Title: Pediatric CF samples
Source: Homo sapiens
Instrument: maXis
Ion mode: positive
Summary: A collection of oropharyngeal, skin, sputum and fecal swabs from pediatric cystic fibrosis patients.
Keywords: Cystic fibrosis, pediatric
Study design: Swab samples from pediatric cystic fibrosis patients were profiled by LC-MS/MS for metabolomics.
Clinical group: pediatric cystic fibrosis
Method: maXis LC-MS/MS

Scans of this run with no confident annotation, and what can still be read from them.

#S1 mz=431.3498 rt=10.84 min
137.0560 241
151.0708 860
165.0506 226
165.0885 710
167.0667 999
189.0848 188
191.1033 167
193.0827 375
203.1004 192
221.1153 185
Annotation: Tentative composition C28H47O3+. A better scan would help confirm this. Much of the strong signal is not assigned to this ion.

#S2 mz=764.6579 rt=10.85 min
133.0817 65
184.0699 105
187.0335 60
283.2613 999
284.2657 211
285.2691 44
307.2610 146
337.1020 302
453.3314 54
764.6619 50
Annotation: Tentative composition C43H90NO9+.
Chance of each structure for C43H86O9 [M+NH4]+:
0.48 CCCCCCCCCCCCCCCC(=O)OCCOCCOCCOCCOCCOCCOCCOCCCCCCCCCCCCC
0.52 not listed
Annotated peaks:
283.2613 = C18H35O2+
307.2610 = C20H35O2+
764.6619 = precursor

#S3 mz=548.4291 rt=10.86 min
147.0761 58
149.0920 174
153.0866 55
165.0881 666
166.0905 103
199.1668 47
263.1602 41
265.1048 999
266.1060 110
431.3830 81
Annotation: Tentative composition C33H58NO5+. Another ion of the same compound would help confirm this. Much of the strong signal is not assigned to this ion.

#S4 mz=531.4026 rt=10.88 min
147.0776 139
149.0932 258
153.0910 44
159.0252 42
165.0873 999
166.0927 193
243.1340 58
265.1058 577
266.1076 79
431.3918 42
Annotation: Composition C33H55O5+; not identified further. A better scan would help confirm this. Much of the strong signal is not assigned to this ion.

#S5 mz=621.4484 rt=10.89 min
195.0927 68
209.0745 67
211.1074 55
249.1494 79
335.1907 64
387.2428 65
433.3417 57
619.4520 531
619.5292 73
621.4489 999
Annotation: Tentative composition C38H62NaO5+. Another ion of the same compound would help confirm this.

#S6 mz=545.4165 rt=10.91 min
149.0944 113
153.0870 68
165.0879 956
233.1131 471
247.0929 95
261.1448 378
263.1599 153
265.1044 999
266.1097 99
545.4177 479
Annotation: C32H58NaO5+; most likely C32H58O5 as [M+Na]+. No structure assigned. A better scan would help confirm this.
Annotated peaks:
165.0879 = C8H14NaO2+
233.1131 = C12H18NaO3+
247.0929 = C12H16NaO4+
261.1448 = C14H22NaO3+
263.1599 = C14H24NaO3+
265.1044 = C12H18NaO5+
545.4177 = precursor

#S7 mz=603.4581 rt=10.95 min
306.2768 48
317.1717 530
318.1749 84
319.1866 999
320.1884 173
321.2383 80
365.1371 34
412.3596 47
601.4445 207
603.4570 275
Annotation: Tentative composition C35H64NaO6+.
Chance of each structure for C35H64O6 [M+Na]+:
0.04 Longifolicin, CCCCCCCCCCCCCCC(O)C1CCC(C(O)CCC(O)CCCCCCCC2=CC(C)OC2=O)O1
0.03 Corossoline, CCCCCCCCCCCCC(O)C1CCC(C(O)CCCCC(O)CCCCCCCC2=CC(C)OC2=O)O1
0.03 4-deoxyannoreticuin, CCCCCCCCCCCCC(O)C1CCC(C(O)CCCCCC(O)CCCCCCC2=CC(C)OC2=O)O1
0.90 not listed
Annotated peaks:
317.1717 = C17H26NaO4+
319.1866 = C17H28NaO4+
321.2383 = C18H34NaO3+
603.4570 = precursor

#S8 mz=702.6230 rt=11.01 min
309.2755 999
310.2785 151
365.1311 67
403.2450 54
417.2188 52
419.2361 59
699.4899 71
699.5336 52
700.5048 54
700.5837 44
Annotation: Tentative composition C41H84NO7+. Another ion of the same compound would help confirm this. Much of the strong signal is not assigned to this ion.
